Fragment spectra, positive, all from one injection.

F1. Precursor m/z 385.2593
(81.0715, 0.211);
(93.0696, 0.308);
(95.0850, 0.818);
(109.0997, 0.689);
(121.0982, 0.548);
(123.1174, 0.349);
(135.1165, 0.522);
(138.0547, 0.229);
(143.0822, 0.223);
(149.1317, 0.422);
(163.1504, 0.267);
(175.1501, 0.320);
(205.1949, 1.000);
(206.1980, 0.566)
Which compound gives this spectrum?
Ion C21H37O6+, likely [M+H]+ of C21H36O6; structure open. RT = 308 s

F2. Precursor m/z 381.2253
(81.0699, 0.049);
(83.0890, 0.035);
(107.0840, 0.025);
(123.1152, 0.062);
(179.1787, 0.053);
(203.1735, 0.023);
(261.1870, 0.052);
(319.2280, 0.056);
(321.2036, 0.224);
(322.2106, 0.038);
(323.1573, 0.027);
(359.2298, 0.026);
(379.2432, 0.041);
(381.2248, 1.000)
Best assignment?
Best ion formula, uncertain: C19H34NaO6+. Confidence 0.89. RT = 309 s.
Assigned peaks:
m/z 81.0699 C6H9+
m/z 179.1787 C13H23+
m/z 321.2036 C17H30NaO4+ (loss of C2H4O2)
m/z 381.2248 C19H34NaO6+ (precursor)

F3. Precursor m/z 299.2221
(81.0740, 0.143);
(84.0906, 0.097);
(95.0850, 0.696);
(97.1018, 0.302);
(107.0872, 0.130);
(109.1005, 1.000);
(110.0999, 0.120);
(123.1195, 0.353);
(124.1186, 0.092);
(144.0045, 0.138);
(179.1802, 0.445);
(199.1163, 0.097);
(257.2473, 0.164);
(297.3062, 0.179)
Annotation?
Ion C17H31O4+, likely [M+H]+ of C17H30O4; structure open. A better scan would help confirm this. Confidence 0.75. RT = 309 s.
Assigned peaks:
m/z 95.0850 C7H11+
m/z 97.1018 C7H13+
m/z 109.1005 C8H13+ (loss of C9H18O4)
m/z 179.1802 C13H23+ (loss of C4H8O4)

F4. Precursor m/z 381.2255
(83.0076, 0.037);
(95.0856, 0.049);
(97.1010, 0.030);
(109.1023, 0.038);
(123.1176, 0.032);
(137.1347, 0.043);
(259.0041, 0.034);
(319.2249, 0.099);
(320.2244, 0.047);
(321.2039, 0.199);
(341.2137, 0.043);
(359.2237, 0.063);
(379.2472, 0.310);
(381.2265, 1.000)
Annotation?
Best ion formula, uncertain: C19H34NaO6+. RT = 310 s

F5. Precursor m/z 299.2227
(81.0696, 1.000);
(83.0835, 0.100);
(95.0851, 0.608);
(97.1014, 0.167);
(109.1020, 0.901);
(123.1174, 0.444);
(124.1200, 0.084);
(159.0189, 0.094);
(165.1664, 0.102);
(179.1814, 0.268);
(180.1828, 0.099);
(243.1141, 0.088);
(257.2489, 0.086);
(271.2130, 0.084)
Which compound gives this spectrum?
Ion C17H31O4+, likely [M+H]+ of C17H30O4; structure open. A better scan would help confirm this. Confidence 0.74. RT = 311 s.
Assigned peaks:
m/z 81.0696 C6H9+
m/z 95.0851 C7H11+
m/z 97.1014 C7H13+
m/z 109.1020 C8H13+ (loss of C9H18O4)
m/z 123.1174 C9H15+ (loss of C8H16O4)

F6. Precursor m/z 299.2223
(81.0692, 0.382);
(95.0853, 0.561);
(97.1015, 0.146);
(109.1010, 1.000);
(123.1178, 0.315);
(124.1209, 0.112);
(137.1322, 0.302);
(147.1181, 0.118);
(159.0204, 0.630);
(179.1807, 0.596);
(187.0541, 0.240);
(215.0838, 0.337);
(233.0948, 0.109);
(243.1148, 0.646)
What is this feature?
The ion is C17H31O4+. A better scan would help confirm this. RT = 312 s

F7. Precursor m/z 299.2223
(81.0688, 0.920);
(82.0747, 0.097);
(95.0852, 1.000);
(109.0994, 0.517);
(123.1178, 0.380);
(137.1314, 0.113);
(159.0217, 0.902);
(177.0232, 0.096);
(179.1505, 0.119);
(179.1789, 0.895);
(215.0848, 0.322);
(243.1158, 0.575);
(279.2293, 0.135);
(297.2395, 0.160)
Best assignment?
Best ion formula, uncertain: C17H31O4+. RT = 314 s

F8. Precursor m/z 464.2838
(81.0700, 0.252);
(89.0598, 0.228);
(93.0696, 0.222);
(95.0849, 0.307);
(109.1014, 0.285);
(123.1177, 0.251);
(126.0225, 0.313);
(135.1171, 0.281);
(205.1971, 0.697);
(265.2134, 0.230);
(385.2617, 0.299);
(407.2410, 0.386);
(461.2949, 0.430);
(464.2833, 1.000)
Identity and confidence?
The ion is C26H42NO4S+. A better scan would help confirm this. RT = 316 s

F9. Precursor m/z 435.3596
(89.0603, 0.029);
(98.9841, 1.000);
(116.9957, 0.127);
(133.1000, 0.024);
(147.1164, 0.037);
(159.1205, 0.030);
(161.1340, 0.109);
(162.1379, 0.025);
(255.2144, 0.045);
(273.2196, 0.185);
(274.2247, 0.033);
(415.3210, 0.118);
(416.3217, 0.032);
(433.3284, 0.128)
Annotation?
[M+H]+ of C24H51O4P; a weak lead is Tris(2-ethylhexyl)phosphate, CCCCC(CC)COP(=O)(OCC(CC)CCCC)OCC(CC)CCCC or something close to it. Class: Organic phosphoric acids and derivatives. Confidence 0.56. RT = 316 s.
Structure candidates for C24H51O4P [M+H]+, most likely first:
Tris(2-ethylhexyl)phosphate, CCCCC(CC)COP(=O)(OCC(CC)CCCC)OCC(CC)CCCC, p=35%
didodecyl hydrogen phosphate, CCCCCCCCCCCCOP(=O)(O)OCCCCCCCCCCCC, p=5%
not listed, p=60%
Assigned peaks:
m/z 98.9841 H4O4P+

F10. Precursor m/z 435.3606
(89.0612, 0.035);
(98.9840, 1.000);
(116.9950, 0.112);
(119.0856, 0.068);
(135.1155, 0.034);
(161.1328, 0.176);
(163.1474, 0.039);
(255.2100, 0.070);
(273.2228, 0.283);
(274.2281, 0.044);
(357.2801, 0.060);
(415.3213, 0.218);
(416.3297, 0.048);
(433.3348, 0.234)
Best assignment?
[M+H]+ of C24H51O4P; a weak lead is Tris(2-ethylhexyl)phosphate, CCCCC(CC)COP(=O)(OCC(CC)CCCC)OCC(CC)CCCC or something close to it. Class: Organic phosphoric acids and derivatives. Confidence 0.56. RT = 317 s.
Structure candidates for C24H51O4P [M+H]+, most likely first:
Tris(2-ethylhexyl)phosphate, CCCCC(CC)COP(=O)(OCC(CC)CCCC)OCC(CC)CCCC, p=35%
trioctyl phosphate, CCCCCCCCOP(=O)(OCCCCCCCC)OCCCCCCCC, p=4%
didodecyl hydrogen phosphate, CCCCCCCCCCCCOP(=O)(O)OCCCCCCCCCCCC, p=4%
not listed, p=57%
Assigned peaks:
m/z 98.9840 H4O4P+
m/z 119.0856 C9H11+
m/z 161.1328 C12H17+

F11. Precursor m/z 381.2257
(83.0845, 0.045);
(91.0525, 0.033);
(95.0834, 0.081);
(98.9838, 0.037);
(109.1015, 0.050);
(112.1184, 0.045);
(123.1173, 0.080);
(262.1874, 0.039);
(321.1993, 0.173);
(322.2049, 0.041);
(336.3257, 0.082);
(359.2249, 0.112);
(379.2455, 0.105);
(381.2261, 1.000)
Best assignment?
The ion is C19H34NaO6+. A better scan would help confirm this. RT = 318 s

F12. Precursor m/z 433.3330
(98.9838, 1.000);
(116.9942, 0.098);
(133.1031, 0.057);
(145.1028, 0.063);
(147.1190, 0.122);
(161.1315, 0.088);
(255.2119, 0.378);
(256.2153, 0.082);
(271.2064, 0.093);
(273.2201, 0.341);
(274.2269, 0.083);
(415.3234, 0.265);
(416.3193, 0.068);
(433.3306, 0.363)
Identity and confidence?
Best ion formula, uncertain: C27H45O4+. The call may need more than this one scan. RT = 319 s

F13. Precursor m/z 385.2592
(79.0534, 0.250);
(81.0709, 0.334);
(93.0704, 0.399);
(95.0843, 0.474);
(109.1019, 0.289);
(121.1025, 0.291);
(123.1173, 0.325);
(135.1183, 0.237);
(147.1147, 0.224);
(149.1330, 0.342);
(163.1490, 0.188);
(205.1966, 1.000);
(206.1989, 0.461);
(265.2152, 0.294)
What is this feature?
Best ion formula, uncertain: C21H37O6+. A better scan would help confirm this. RT = 320 s

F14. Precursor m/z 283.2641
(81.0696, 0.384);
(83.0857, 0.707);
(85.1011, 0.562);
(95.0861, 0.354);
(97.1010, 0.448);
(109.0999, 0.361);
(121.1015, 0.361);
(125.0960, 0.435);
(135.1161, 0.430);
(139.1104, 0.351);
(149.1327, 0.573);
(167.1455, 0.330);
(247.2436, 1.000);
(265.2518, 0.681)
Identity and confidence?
The ion is C18H35O2+. Confidence 1.00. RT = 333 s.
Assigned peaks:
m/z 81.0696 C6H9+
m/z 83.0857 C6H11+
m/z 85.1011 C6H13+ (loss of C12H22O2)
m/z 95.0861 C7H11+ (loss of C11H24O2)
m/z 97.1010 C7H13+ (loss of C11H22O2)
m/z 121.1015 C9H13+ (loss of C9H22O2)
m/z 125.0960 C8H13O+ (loss of C10H22O)
m/z 135.1161 C10H15+ (loss of C8H20O2)
m/z 149.1327 C11H17+ (loss of C7H18O2)
m/z 265.2518 C18H33O+ (loss of H2O)

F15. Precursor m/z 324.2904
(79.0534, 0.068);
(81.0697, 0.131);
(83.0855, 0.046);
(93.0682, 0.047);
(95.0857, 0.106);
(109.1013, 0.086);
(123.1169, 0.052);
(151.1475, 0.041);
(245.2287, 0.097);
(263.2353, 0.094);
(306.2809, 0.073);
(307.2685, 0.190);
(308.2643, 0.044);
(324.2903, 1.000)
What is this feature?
The ion is C20H38NO2+. A better scan would help confirm this. RT = 335 s

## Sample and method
Sample origin: Homo sapiens
Acquired on: maXis
Sample: extract: 90% ethanol; material: feces (swab extract); method: RP C18 LC-MS/MS positive, maXis qTOF
Study: AMG 500 antibiotics 09222016
Keywords: Fecal, American Gut, antibiotic
